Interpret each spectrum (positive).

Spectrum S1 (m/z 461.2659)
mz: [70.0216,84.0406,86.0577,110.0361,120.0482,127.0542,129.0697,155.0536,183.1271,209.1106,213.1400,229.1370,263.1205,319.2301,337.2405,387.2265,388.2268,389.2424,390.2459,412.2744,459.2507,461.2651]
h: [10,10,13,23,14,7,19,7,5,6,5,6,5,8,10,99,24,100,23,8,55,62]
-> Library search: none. No confident formula. Small ions: 127.0542 C10H7+. Retention 3.8 min.

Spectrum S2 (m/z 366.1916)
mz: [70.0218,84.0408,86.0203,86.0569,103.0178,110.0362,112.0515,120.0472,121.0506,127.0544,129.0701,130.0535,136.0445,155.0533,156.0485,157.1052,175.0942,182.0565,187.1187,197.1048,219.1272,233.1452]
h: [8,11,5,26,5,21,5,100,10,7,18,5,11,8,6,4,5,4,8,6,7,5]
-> Ion formula probably C19H28NO6+. This spectrum alone may not be enough to confirm it. Much of the strong signal is not assigned to this ion. Retention 1.5 min.

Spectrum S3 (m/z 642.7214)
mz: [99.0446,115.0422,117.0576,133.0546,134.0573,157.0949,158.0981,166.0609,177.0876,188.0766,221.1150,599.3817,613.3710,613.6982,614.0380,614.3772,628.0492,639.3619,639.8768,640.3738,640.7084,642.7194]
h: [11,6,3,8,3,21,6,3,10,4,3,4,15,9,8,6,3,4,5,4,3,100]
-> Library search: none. No confident formula. Small ions: 99.0446 C5H7O2+. Retention 5.3 min.

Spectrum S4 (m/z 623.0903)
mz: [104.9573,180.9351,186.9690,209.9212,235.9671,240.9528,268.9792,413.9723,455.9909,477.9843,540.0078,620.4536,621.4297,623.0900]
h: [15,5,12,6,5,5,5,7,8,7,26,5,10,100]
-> Reads as inorganic or metal-containing ion. Confidence 0.65. Retention 8.5 min.

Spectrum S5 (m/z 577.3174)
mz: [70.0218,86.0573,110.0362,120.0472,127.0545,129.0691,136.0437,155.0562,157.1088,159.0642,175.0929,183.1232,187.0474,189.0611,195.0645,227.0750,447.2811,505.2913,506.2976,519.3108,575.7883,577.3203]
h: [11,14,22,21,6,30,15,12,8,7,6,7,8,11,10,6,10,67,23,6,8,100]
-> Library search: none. No confident formula. Small ions: 127.0545 C10H7+. Retention 4.1 min.

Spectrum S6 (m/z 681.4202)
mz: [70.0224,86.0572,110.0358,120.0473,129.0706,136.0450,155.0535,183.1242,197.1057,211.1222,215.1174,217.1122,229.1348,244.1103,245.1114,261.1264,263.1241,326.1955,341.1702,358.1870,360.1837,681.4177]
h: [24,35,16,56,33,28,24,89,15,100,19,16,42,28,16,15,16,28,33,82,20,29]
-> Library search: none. No confident formula. Retention 3.2 min.

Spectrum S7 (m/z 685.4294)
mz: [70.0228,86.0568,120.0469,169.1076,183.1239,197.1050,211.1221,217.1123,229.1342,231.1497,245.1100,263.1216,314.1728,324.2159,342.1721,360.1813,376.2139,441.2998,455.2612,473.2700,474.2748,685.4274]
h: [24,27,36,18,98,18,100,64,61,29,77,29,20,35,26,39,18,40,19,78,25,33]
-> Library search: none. No confident formula. Small ions: 169.1076 C7H13N4O+. Retention 3.6 min.

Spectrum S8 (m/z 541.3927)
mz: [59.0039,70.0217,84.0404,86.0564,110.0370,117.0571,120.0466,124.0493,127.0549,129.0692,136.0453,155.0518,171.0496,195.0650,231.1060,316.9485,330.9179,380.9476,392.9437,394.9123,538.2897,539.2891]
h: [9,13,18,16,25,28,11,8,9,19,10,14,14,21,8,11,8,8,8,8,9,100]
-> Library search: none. No confident formula. Small ions: 127.0549 C10H7+. Retention 4.2 min.

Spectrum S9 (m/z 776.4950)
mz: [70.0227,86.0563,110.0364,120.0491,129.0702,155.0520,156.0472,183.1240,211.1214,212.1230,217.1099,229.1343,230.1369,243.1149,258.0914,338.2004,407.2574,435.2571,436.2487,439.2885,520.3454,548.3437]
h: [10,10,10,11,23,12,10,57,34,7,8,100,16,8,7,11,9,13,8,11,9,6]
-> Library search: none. No confident formula. Retention 3.9 min.

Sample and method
Mass spectrometer: impact HD
Study design: Paenibacillus cultures were grown in nutrient broth or BHI medium supplemented with coffee extracts or other additives (S1, S2) at several doses. Cultures were sampled at 48 h and 96 h to see how additives change the metabolome.
Preparation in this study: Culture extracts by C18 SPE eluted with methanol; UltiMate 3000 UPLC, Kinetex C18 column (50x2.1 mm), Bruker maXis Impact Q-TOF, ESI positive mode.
Time: 96 h
Material: bacterial culture extract
Medium: Nutrient Broth
Run type: medium control
Data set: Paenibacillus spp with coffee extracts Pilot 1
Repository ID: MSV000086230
